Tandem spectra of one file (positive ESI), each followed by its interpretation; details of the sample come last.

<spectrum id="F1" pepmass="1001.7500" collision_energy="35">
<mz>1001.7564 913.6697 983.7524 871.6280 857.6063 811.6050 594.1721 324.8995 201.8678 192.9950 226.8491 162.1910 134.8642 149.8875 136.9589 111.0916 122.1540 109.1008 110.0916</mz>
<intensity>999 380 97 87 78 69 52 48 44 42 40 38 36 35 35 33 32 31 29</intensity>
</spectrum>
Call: Fragments with one fitting formula: 111.0916 C6H11N2+, 109.1008 C8H13+. Retention time: 7.2 min.

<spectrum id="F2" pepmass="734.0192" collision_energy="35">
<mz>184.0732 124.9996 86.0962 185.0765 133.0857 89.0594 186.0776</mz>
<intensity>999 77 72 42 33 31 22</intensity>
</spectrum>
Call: Fragments with one fitting formula: 86.0962 C5H12N+. Tentative formulas, best first: C20H21N3O25P+ (100% of fragment height). The spectrum may be mixed. Retention time: 7.4 min.

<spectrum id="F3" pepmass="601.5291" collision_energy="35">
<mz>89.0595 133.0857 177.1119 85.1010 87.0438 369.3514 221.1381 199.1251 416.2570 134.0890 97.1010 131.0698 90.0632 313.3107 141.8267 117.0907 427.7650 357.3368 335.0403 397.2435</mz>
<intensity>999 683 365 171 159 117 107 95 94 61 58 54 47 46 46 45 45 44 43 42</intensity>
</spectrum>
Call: Fragments with one fitting formula: 131.0698 C6H11O3+, 97.1010 C7H13+, 89.0595 C4H9O2+, 87.0438 C4H7O2+, 85.1010 C6H13+. Possible markers: 89.0595 (polyethylene glycol unit). The spectrum may be mixed. Retention time: 7.5 min.

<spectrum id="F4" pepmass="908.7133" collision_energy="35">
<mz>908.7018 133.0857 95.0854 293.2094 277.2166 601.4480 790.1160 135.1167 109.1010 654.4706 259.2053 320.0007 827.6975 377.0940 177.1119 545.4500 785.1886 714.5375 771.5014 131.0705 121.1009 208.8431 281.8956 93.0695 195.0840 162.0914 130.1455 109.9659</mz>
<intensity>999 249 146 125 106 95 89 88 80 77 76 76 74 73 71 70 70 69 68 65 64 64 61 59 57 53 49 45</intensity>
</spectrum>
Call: Fragments with one fitting formula: 135.1167 C10H15+, 131.0705 C6H11O3+, 121.1009 C9H13+, 109.1010 C8H13+, 95.0854 C7H11+, 93.0695 C7H9+. Retention time: 7.6 min.

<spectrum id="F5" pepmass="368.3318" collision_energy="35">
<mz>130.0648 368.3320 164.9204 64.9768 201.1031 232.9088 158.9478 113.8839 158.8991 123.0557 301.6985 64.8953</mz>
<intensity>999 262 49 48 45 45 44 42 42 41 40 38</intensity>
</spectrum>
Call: Fragments with one fitting formula: 130.0648 C9H8N+. Possible markers: 130.0648 (indole methylene). Tentative formulas, best first: C26H42N+ (32% of fragment height). Retention time: 7.6 min.

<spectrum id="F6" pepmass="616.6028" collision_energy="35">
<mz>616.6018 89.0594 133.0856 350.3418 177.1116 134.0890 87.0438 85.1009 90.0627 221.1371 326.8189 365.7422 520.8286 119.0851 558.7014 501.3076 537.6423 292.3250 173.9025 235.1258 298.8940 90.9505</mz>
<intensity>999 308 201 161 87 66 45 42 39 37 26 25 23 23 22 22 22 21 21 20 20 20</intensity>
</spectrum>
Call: The ion is C41H78NO2+. This scan alone may not settle the call. Confidence 0.97. The spectrum may be mixed. Retention time: 7.6 min.
Fragment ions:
  616.6018 precursor
  350.3418 C23H44NO+
  119.0851 C9H11+
  87.0438 C4H7O2+
  85.1009 C6H13+

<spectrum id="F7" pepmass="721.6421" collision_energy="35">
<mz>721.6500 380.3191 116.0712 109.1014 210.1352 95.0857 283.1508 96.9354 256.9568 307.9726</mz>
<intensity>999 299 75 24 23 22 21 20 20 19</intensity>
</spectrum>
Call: Fragments with one fitting formula: 109.1014 C8H13+, 95.0857 C7H11+. Retention time: 7.6 min.

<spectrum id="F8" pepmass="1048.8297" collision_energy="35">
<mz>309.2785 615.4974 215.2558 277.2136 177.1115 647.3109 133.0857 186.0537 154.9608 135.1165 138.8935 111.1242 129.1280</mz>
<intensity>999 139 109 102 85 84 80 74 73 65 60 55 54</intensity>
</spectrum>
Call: Fragments with one fitting formula: 135.1165 C10H15+. Retention time: 7.6 min.

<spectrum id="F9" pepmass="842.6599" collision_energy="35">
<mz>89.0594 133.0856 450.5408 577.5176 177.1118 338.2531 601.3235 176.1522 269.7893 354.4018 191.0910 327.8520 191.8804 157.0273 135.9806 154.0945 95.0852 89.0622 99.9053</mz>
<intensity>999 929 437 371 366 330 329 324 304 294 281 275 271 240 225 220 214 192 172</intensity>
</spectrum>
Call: Tentative composition C48H93NO8P+. This scan alone may not settle the call. Confidence 0.74. Retention time: 7.6 min.
Fragment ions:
  577.5176 C37H69O4+
  191.0910 C8H15O5+
  95.0852 C7H11+

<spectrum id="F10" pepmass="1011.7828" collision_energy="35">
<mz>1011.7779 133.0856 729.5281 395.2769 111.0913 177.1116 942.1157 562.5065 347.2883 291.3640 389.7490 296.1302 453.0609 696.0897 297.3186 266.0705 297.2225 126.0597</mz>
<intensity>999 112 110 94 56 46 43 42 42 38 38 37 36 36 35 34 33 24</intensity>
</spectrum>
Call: Fragments with one fitting formula: 111.0913 C6H11N2+. Retention time: 7.7 min.

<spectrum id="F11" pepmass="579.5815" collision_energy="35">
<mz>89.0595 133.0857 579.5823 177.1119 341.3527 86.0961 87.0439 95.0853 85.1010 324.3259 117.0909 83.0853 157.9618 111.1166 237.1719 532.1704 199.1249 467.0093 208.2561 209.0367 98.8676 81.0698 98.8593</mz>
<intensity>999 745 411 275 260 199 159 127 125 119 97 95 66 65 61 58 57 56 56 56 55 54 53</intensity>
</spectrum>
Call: Ion C37H75N2O2+, likely [M+H]+ of C37H74N2O2; structure open. Confidence 0.73. The spectrum may be mixed. Retention time: 7.7 min.
Fragment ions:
  579.5823 precursor
  341.3527 C21H45N2O+
  324.3259 C21H42NO+
  117.0909 C6H13O2+
  111.1166 C8H15+
  95.0853 C7H11+
  87.0439 C4H7O2+
  86.0961 C5H12N+
  85.1010 C6H13+
  83.0853 C6H11+
  81.0698 C6H9+
Candidates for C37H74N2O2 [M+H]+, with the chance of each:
  CCCCCCCCCCCCCCCC(=O)NCCCCCNC(=O)CCCCCCCCCCCCCCC (in silico), p=0.18
  other, p=0.82

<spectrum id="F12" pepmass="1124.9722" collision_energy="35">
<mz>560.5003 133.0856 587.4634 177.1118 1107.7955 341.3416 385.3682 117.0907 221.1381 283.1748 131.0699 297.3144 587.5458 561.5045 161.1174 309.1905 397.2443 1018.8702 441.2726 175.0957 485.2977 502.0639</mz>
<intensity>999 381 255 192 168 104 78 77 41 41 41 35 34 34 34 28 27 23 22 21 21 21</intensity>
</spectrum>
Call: Fragments with one fitting formula: 117.0907 C6H13O2+. The spectrum may be mixed. Retention time: 7.7 min.

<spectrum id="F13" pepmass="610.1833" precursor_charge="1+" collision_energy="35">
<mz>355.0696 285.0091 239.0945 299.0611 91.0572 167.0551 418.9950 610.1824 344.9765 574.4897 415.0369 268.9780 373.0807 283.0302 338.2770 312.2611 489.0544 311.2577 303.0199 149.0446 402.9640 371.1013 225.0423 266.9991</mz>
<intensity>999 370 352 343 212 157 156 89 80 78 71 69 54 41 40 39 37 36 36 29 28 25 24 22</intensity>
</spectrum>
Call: Reads as siloxane background ion. Confidence 0.95. Retention time: 7.8 min.

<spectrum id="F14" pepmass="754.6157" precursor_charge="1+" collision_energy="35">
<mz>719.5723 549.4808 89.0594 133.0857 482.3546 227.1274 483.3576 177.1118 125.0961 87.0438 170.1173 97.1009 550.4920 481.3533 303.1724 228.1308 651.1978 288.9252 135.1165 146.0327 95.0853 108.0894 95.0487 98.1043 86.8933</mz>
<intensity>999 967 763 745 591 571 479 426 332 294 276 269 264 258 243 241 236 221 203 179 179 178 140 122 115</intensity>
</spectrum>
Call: Tentative composition C44H84NO8+. This scan alone may not settle the call. Confidence 0.74. Retention time: 7.8 min.
Fragment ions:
  481.3533 C28H49O6+
  303.1724 C22H23O+
  227.1274 C12H19O4+
  170.1173 C9H16NO2+
  135.1165 C10H15+
  125.0961 C8H13O+
  97.1009 C7H13+
  95.0853 C7H11+
  95.0487 C6H7O+
  87.0438 C4H7O2+

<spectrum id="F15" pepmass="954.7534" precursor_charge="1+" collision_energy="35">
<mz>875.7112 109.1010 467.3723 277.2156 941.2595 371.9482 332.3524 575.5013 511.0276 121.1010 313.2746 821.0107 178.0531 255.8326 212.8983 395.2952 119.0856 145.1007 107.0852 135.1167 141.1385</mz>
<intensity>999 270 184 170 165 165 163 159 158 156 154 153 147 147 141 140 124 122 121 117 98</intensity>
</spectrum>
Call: Tentative composition C62H100NO6+. Retention time: 7.8 min.
Fragment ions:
  875.7112 C57H95O6+ (C5H5N lost)
  575.5013 C37H67O4+
  467.3723 C28H51O5+
  395.2952 C27H39O2+
  313.2746 C22H35N+•
  277.2156 C18H29O2+
  145.1007 C11H13+
  135.1167 C10H15+
  121.1010 C9H13+
  119.0856 C9H11+
  109.1010 C8H13+
  107.0852 C8H11+

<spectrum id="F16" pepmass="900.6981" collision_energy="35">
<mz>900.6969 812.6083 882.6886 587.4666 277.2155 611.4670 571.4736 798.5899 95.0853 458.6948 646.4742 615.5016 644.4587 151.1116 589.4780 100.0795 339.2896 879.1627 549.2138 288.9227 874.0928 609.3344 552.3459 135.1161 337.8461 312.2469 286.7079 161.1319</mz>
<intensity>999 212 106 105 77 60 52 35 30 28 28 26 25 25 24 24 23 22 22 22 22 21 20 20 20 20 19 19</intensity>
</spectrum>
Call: Precursor loses H2O to 882.6886. Fragments with one fitting formula: 161.1319 C12H17+, 151.1116 C10H15O+, 135.1161 C10H15+, 95.0853 C7H11+. Retention time: 7.9 min.

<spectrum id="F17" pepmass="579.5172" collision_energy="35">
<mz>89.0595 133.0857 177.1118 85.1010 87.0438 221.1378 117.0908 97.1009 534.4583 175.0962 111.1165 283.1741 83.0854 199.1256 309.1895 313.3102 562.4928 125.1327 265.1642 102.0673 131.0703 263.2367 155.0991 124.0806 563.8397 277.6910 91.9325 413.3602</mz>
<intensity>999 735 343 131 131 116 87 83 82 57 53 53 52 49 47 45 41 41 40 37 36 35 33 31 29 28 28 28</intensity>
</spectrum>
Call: Fragments with one fitting formula: 117.0908 C6H13O2+, 111.1165 C8H15+, 97.1009 C7H13+, 89.0595 C4H9O2+, 87.0438 C4H7O2+, 85.1010 C6H13+, 83.0854 C6H11+. Possible markers: 89.0595 (polyethylene glycol unit). Retention time: 7.9 min.

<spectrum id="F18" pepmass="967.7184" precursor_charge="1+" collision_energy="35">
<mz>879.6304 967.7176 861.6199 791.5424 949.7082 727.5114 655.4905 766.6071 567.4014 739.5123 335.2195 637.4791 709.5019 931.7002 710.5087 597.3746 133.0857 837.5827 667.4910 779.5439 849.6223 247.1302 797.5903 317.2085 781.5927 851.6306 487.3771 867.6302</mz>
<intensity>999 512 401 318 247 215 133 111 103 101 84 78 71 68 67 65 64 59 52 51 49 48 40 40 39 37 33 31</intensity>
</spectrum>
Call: Unknown. The spectrum may be mixed. Retention time: 8.0 min.

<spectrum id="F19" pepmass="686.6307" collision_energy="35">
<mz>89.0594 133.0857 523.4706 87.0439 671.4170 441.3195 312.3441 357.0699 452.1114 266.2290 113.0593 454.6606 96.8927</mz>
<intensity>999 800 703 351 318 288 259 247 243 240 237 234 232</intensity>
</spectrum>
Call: Fragments with one fitting formula: 113.0593 C6H9O2+, 89.0594 C4H9O2+, 87.0439 C4H7O2+. Possible markers: 89.0594 (polyethylene glycol unit). The spectrum may be mixed. Retention time: 8.0 min.

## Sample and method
Acquired on: Obitrap ID-X Tribrid
Sample: method: reversed-phase C18, positive ESI, lipidomics; run type: pooled QC; material: Bone
Data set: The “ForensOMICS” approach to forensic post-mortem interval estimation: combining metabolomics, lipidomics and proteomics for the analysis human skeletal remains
